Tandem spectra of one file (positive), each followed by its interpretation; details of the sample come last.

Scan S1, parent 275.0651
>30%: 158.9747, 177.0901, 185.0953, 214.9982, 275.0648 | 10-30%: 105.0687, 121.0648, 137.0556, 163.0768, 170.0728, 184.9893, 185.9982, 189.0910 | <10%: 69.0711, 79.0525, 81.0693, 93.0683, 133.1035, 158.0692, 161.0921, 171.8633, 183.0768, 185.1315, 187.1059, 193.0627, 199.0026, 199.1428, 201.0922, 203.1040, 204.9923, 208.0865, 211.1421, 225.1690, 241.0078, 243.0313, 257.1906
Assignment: Low-mass fragments fit 161.0921 C6H13N2O3+, 121.0648 C8H9O+, 81.0693 C6H9+.

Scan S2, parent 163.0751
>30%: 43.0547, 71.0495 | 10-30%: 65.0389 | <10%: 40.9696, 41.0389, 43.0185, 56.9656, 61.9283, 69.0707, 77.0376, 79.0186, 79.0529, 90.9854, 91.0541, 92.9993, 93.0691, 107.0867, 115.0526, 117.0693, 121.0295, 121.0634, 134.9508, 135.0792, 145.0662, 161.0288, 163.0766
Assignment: Tentative composition C10H11O2+. (p = 0.65).
Peak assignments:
m/z 41.0389 C3H5+
m/z 43.0547 C3H7+
m/z 65.0389 C5H5+
m/z 71.0495 C4H7O+
m/z 91.0541 C7H7+
m/z 93.0691 C7H9+
m/z 163.0766 C10H11O2+ precursor

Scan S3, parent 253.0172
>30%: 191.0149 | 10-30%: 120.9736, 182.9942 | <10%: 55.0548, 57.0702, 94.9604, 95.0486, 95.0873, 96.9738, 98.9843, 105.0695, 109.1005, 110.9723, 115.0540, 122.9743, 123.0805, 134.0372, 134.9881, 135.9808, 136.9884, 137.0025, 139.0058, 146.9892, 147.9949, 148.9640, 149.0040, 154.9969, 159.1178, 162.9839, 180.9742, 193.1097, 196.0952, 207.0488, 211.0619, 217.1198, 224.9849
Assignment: Precursor loses C5H8O4 to 120.9736. Candidate ion formulas, none certain: C11H9O5S+ (score 0.09, explains 52%).

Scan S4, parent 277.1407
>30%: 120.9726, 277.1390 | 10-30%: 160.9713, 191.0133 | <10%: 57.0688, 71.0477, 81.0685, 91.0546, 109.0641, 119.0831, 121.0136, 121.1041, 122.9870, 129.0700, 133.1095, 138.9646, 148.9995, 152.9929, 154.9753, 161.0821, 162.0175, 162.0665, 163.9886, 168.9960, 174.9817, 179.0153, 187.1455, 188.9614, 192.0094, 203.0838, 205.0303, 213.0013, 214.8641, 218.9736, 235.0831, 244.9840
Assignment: Low-mass fragments fit 91.0546 C7H7+.

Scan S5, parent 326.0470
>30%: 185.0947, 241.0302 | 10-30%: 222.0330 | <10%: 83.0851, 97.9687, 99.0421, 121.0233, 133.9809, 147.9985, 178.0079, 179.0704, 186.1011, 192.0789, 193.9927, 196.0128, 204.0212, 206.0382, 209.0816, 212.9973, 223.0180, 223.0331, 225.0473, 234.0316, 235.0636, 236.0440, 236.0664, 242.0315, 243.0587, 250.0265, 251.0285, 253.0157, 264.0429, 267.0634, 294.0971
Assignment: Unknown.

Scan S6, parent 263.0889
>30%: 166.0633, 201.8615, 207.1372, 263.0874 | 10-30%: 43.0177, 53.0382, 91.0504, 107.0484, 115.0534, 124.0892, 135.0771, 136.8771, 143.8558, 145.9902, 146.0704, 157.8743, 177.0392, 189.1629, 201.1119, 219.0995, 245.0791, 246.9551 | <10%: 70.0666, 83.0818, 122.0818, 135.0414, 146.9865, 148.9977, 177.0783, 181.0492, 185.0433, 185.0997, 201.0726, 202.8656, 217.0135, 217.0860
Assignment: Precursor loses CO2 to 219.0995. Low-mass fragments fit 146.0704 C8H8N3+, 115.0534 C9H7+, 53.0382 C4H5+, 43.0177 C2H3O+.

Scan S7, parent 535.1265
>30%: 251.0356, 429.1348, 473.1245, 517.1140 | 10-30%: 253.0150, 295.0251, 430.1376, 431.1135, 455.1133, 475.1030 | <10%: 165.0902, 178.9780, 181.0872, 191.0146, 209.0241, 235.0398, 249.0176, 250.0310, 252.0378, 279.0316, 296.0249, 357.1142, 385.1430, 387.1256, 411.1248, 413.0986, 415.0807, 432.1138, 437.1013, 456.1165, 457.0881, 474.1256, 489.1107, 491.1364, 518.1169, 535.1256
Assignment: Precursor loses H2O to 517.1140, C2H4O2 to 475.1030. Candidate ion formulas, none certain: C28H24ClN2O7+ (score 0.14, explains 89%).

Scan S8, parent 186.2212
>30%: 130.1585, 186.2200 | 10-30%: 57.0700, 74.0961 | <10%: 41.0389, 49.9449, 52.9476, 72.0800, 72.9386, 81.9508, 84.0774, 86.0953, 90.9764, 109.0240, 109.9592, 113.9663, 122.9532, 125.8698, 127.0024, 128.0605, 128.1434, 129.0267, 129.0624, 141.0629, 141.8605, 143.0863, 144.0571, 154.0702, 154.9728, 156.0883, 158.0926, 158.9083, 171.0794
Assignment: Tentative composition C12H28N+. This spectrum alone may not be enough to confirm it. (p = 0.84).
Peak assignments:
m/z 41.0389 C3H5+
m/z 57.0700 C4H9+
m/z 74.0961 C4H12N+
m/z 86.0953 C5H12N+
m/z 128.1434 C8H18N+
m/z 130.1585 C8H20N+
m/z 186.2200 C12H28N+ precursor

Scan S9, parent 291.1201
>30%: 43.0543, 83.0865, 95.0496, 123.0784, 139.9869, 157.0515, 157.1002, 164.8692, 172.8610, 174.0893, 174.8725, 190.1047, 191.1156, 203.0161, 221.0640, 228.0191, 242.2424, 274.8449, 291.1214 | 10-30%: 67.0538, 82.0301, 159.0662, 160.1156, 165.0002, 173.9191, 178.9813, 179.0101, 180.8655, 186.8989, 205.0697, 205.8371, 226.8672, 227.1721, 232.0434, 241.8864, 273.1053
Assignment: Low-mass fragments fit 159.0662 C8H7N4+, 157.1002 C12H13+, 95.0496 C6H7O+, 67.0538 C5H7+, 43.0543 C3H7+.

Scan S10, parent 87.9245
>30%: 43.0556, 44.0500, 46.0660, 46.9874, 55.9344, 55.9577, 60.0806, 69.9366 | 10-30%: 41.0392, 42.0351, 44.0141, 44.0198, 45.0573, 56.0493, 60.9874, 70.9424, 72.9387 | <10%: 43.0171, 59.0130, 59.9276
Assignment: Not annotated.

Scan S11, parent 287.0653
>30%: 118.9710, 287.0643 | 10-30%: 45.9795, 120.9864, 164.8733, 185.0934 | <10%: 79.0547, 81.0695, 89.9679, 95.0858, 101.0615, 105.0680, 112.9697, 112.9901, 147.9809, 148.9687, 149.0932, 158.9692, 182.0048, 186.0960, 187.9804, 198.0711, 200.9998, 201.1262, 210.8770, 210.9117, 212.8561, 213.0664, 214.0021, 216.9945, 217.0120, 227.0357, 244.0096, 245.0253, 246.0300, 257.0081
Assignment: Low-mass fragments fit 81.0695 C6H9+.

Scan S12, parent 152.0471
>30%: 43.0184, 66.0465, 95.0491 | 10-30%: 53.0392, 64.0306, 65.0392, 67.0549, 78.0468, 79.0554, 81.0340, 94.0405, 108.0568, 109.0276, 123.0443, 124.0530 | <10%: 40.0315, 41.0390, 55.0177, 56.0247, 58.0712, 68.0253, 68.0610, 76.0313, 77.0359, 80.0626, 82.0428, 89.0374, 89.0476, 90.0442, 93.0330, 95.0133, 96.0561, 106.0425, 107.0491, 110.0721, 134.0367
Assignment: Precursor loses CO to 124.0530, CO2 to 108.0568, C2H2O3 to 78.0468, C3H2O3 to 66.0465. Candidate ion formulas, none certain: C4H11NO3P+ (score 0.80, explains 68%). The first would be C4H10NO3P as [M+H]+. Assuming C4H11NO3P+: peaks explained: 53.0392 C4H5+, 41.0390 C3H5+.

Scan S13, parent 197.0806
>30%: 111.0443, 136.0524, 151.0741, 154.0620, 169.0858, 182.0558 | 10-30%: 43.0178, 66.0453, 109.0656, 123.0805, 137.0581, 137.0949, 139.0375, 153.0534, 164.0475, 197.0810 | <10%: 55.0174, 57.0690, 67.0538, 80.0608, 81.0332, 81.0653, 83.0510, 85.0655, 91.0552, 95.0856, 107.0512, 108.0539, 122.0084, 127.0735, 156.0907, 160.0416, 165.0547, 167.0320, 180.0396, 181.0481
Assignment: Tentative composition C10H13O4+. This spectrum alone may not be enough to confirm it. (p = 0.66).
Peak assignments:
m/z 43.0178 C2H3O+
m/z 55.0174 C3H3O+
m/z 57.0690 C4H9+
m/z 67.0538 C5H7+
m/z 81.0332 C5H5O+
m/z 85.0655 C5H9O+
m/z 95.0856 C7H11+
m/z 111.0443 C6H7O2+
m/z 123.0805 C8H11O+
m/z 136.0524 C8H8O2+•
m/z 151.0741 C9H11O2+
m/z 153.0534 C8H9O3+
m/z 154.0620 C8H10O3+•
m/z 165.0547 C9H9O3+
m/z 169.0858 C9H13O3+
m/z 197.0810 C10H13O4+ precursor

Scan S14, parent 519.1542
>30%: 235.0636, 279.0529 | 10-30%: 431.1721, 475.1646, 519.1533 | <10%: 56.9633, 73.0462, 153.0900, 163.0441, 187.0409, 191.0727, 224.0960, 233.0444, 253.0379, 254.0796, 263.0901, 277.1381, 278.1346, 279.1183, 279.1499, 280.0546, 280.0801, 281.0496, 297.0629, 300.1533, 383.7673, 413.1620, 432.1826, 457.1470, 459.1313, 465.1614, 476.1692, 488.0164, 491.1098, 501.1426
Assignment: Precursor loses CO2 to 475.1646. Candidate ion formulas, none certain: C23H27N4O8S+ (score 0.29, explains 84%).

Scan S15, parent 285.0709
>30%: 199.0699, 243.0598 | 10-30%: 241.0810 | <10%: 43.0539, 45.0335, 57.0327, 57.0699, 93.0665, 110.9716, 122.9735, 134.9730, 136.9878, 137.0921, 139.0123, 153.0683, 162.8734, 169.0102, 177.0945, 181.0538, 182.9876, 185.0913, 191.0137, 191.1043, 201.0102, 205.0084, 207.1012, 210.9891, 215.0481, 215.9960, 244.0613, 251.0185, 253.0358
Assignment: Precursor loses C2H2O to 243.0598, CO2 to 241.0810, C3H2O3 to 199.0699.

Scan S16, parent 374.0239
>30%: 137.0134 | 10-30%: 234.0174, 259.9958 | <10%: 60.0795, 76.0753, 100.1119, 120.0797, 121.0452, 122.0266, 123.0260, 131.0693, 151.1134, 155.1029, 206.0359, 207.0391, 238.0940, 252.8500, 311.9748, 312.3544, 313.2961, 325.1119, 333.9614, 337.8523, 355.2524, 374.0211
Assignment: Likely Meloxicam, Cc1cnc(NC(=O)C2=C(O)c3ccccc3S(=O)(=O)N2C)s1 (C14H13N3O4S2, [M+Na]+). Likely class: Benzothiazines. (p = 0.87).
Peak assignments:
m/z 137.0134 C4H6N2NaS+
m/z 206.0359 C7H9N3NaOS+
m/z 259.9958 C13H8O2S2+•
m/z 374.0211 C14H13N3NaO4S2+ precursor
Ranked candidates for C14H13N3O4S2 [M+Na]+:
Meloxicam, Cc1cnc(NC(=O)C2=C(O)c3ccccc3S(=O)(=O)N2C)s1 (87%)
Cc1csc(NC(=O)C2=C(O)c3ccccc3S(=O)(=O)N2C)n1 (5%)
something else (8%)

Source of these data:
Source: Homo sapiens
Instrument: 6545 Q-TOF LC/MS
Study: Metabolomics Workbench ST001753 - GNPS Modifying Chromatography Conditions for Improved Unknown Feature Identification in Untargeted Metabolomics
